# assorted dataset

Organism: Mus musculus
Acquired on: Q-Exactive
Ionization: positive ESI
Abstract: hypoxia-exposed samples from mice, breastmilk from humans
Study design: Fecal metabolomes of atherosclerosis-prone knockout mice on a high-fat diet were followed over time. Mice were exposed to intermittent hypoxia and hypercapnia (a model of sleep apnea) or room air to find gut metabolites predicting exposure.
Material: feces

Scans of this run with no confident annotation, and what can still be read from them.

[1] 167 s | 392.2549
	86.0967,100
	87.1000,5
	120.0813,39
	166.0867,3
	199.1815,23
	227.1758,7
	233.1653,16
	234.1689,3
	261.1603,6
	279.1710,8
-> Tentatively Leu-Ile-Phe, CCC(C)C(NC(=O)C(N)CC(C)C)C(=O)NC(Cc1ccccc1)C(=O)O or a related isomer (C21H33N3O4, [M+H]+). Likely class: Polypeptides. Estimated probability 0.52.
Peaks:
m/z 86.0967 C5H12N+
m/z 120.0813 C8H10N+
m/z 199.1815 C11H23N2O+
m/z 227.1758 C12H23N2O2+
m/z 233.1653 C14H21N2O+
m/z 261.1603 C15H21N2O2+
m/z 279.1710 C15H23N2O3+
Possible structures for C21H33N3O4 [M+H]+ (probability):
Leu-Leu-Phe, CC(C)CC(N)C(=O)NC(CC(C)C)C(=O)NC(Cc1ccccc1)C(=O)O (14%)
Ile-Leu-Phe, CCC(C)C(N)C(=O)NC(CC(C)C)C(=O)NC(Cc1ccccc1)C(=O)O (5%)
Ile-Ile-Phe, CCC(C)C(N)C(=O)NC(C(=O)NC(Cc1ccccc1)C(=O)O)C(C)CC (4%)
Leu-Ile-Phe, CCC(C)C(NC(=O)C(N)CC(C)C)C(=O)NC(Cc1ccccc1)C(=O)O (3%)
not listed (74%)

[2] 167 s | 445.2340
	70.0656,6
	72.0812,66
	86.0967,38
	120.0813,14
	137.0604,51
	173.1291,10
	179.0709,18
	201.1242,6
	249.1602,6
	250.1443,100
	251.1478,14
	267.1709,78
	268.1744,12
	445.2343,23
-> Tentatively JBIR-94, COc1cc(CCC(=O)NCCCCNC(=O)CCc2ccc(O)c(OC)c2)ccc1O (C24H32N2O6, [M+H]+). Likely class: Phenols. Estimated probability 0.62.
Peaks:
m/z 70.0656 C4H8N+
m/z 72.0812 C4H10N+
m/z 86.0967 C5H12N+
m/z 120.0813 C8H10N+
m/z 137.0604 C8H9O2+
m/z 173.1291 C8H17N2O2+
m/z 179.0709 C10H11O3+
m/z 201.1242 C9H17N2O3+
m/z 249.1602 C14H21N2O2+
m/z 250.1443 C14H20NO3+
m/z 267.1709 C14H23N2O3+
m/z 445.2343 C24H33N2O6+ precursor
Possible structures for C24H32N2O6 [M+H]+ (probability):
JBIR-94, COc1cc(CCC(=O)NCCCCNC(=O)CCc2ccc(O)c(OC)c2)ccc1O (62%)
COc1ccc(CCC(=O)NCCCCNC(=O)CCc2ccc(OC)c(O)c2)cc1O (in silico) (3%)
not listed (35%)

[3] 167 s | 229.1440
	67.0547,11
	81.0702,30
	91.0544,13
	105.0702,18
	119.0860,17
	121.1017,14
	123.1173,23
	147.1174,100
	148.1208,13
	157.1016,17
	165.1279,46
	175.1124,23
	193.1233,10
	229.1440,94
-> Probably FA 12:2;O2, C12H20O4, as [M+H]+. Estimated probability 0.77.
Peaks:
m/z 67.0547 C5H7+
m/z 81.0702 C6H9+
m/z 91.0544 C7H7+
m/z 105.0702 C8H9+
m/z 119.0860 C9H11+
m/z 121.1017 C9H13+
m/z 123.1173 C9H15+
m/z 147.1174 C11H15+ (CH6O4 lost)
m/z 157.1016 C12H13+ (H8O4 lost)
m/z 165.1279 C11H17O+ (CH2O2 + H2O lost)
m/z 175.1124 C12H15O+ (3 H2O lost)
m/z 193.1233 C12H17O2+ (2 H2O lost)
m/z 229.1440 C12H21O4+ precursor

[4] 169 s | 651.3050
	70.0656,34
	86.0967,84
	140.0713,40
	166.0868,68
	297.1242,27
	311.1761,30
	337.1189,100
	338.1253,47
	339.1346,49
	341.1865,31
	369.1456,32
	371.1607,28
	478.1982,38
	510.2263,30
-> C34H43N4O9+; most likely C34H42N4O9 as [M+H]+. No structure assigned. Estimated probability 0.84.
Peaks:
m/z 70.0656 C4H8N+
m/z 86.0967 C5H12N+
m/z 140.0713 C7H10NO2+
m/z 166.0868 C9H12NO2+
m/z 297.1242 C17H17N2O3+
m/z 311.1761 C19H23N2O2+
m/z 337.1189 C19H17N2O4+
m/z 338.1253 C16H20NO7+
m/z 339.1346 C19H19N2O4+
m/z 341.1865 C20H25N2O3+
m/z 369.1456 C20H21N2O5+
m/z 371.1607 C20H23N2O5+
m/z 478.1982 C26H28N3O6+

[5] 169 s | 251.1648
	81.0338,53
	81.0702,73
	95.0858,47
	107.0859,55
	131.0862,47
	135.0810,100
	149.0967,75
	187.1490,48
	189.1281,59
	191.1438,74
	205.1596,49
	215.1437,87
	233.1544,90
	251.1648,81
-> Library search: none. No confident formula. Losses from the precursor: H2O to 233.1544, 2 H2O to 215.1437, CH2O2 to 205.1596, C2H4O2 to 191.1438. By mass alone: 149.0967 C10H13O+, 135.0810 C9H11O+, 131.0862 C10H11+, 107.0859 C8H11+, 95.0858 C7H11+, 81.0702 C6H9+, 81.0338 C5H5O+.

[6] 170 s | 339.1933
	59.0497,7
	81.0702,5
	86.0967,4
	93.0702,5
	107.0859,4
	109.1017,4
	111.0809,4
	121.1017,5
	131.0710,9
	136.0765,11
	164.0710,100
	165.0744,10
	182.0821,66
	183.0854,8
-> The ion is C20H28NaO3+. Another ion of the same compound would help confirm this. Some main peaks are unassigned, so the spectrum may be mixed.

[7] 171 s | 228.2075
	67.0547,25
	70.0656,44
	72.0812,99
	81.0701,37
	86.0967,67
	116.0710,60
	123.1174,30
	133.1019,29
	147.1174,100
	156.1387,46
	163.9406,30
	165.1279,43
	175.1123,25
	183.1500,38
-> Ion formula probably C12H26N3O+. The call may need more than this one scan. Estimated probability 0.80.
Peaks:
m/z 67.0547 C5H7+
m/z 70.0656 C4H8N+
m/z 72.0812 C4H10N+
m/z 81.0701 C6H9+
m/z 86.0967 C5H12N+
m/z 123.1174 C9H15+
m/z 156.1387 C9H18NO+ (C3H8N2 lost)
m/z 183.1500 C10H19N2O+ (C2H7N lost)

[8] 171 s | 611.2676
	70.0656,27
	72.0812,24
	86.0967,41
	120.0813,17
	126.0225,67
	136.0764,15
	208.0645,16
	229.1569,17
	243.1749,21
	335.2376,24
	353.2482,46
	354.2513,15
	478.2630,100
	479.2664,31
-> C26H47N2O10S2+; most likely C26H43NO10S2 as [M+NH4]+. No structure assigned. Likely class: Steroids and steroid derivatives. Estimated probability 0.91.
Peaks:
m/z 70.0656 C4H8N+
m/z 72.0812 C4H10N+
m/z 86.0967 C5H12N+
m/z 120.0813 C8H10N+
m/z 126.0225 C2H8NO3S+
m/z 136.0764 C8H10NO+
m/z 208.0645 C7H14NO4S+
m/z 243.1749 C17H23O+
Possible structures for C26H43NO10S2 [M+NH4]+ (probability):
Taurocholenate sulfate, CC(C=CC(=O)NCCS(=O)(=O)O)C1CCC2C3C(O)CC4CC(OS(=O)(=O)O)CCC4(C)C3CC(O)C12C (10%)
CC(CCC(=O)NCCS(=O)(=O)O)C1CCC2C3C(OS(=O)(=O)O)CC4CC(=O)CCC4(C)C3CC(O)C12C (in silico) (7%)
CC(CCC(=O)NCCS(=O)(=O)O)C1CCC2C3C(O)CC4CC(=O)CCC4(C)C3CC(OS(=O)(=O)O)C12C (in silico) (4%)
not listed (79%)

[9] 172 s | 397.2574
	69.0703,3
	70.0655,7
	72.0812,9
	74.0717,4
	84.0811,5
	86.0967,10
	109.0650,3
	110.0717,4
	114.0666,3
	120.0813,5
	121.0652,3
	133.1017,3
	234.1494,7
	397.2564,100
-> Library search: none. Candidate ion formulas, none certain: C18H33N6O4+ 0.33. By mass alone: 133.1017 C10H13+, 121.0652 C8H9O+, 120.0813 C8H10N+, 114.0666 C4H8N3O+, 110.0717 C5H8N3+, 109.0650 C7H9O+, 86.0967 C5H12N+, 84.0811 C5H10N+, 74.0717 C2H8N3+, 72.0812 C4H10N+, 70.0655 C4H8N+, 69.0703 C5H9+.

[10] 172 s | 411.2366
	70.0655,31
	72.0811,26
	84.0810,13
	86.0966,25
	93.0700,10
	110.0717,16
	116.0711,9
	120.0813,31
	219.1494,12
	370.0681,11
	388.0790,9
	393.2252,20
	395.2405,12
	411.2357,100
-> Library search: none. Candidate ion formulas, none certain: C18H31N6O5+ 0.41. By mass alone: 120.0813 C8H10N+, 116.0711 C5H10NO2+, 110.0717 C5H8N3+, 93.0700 C7H9+, 86.0966 C5H12N+, 84.0810 C5H10N+, 72.0811 C4H10N+, 70.0655 C4H8N+.

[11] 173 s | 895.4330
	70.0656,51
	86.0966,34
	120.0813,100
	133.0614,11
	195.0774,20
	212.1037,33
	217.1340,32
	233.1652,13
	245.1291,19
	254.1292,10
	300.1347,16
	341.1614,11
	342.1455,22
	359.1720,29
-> C42H59N10O12+; most likely C42H58N10O12 as [M+H]+. No structure assigned. Estimated probability 0.80.
Peaks:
m/z 70.0656 C4H8N+
m/z 86.0966 C5H12N+
m/z 120.0813 C8H10N+
m/z 133.0614 C4H9N2O3+
m/z 195.0774 C9H11N2O3+
m/z 212.1037 C9H14N3O3+
m/z 217.1340 C13H17N2O+
m/z 233.1652 C14H21N2O+
m/z 245.1291 C14H17N2O2+
m/z 254.1292 C15H16N3O+
m/z 300.1347 C16H18N3O3+
m/z 342.1455 C18H20N3O4+

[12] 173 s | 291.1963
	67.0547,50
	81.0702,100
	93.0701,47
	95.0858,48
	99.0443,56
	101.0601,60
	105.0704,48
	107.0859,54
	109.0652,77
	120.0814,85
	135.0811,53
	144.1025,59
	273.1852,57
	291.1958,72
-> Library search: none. No confident formula. Losses from the precursor: H2O to 273.1852. By mass alone: 135.0811 C9H11O+, 109.0652 C7H9O+, 107.0859 C8H11+, 105.0704 C8H9+, 101.0601 C5H9O2+, 99.0443 C5H7O2+, 95.0858 C7H11+, 93.0701 C7H9+, 81.0702 C6H9+, 67.0547 C5H7+.

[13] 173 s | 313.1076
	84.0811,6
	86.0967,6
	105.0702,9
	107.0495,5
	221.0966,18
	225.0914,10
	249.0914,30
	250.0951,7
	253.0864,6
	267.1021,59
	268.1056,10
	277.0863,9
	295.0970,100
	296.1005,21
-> C18H17O5+; most likely C18H16O5 as [M+H]+. No structure assigned. Estimated probability 0.85.
Peaks:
m/z 105.0702 C8H9+
m/z 107.0495 C7H7O+
m/z 221.0966 C16H13O+ (C2H4O4 lost)
m/z 225.0914 C15H13O2+ (C3H4O3 lost)
m/z 249.0914 C17H13O2+ (CH2O2 + H2O lost)
m/z 253.0864 C16H13O3+ (C2H4O2 lost)
m/z 267.1021 C17H15O3+ (CH2O2 lost)
m/z 277.0863 C18H13O3+ (2 H2O lost)
m/z 295.0970 C18H15O4+ (H2O lost)

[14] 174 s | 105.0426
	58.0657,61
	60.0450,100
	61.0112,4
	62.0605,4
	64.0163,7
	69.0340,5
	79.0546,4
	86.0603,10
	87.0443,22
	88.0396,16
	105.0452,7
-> The ion is C4H6N2Na+. Another ion of the same compound would help confirm this. Some main peaks are unassigned, so the spectrum may be mixed.

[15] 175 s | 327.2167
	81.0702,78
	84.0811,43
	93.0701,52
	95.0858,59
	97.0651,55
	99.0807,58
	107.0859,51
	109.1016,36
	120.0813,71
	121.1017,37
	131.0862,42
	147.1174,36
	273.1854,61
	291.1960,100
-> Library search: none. No confident formula. Losses from the precursor: 2 H2O to 291.1960, 3 H2O to 273.1854. By mass alone: 147.1174 C11H15+, 131.0862 C10H11+, 121.1017 C9H13+, 120.0813 C8H10N+, 109.1016 C8H13+, 107.0859 C8H11+, 99.0807 C6H11O+, 97.0651 C6H9O+, 95.0858 C7H11+, 93.0701 C7H9+, 84.0811 C5H10N+, 81.0702 C6H9+.
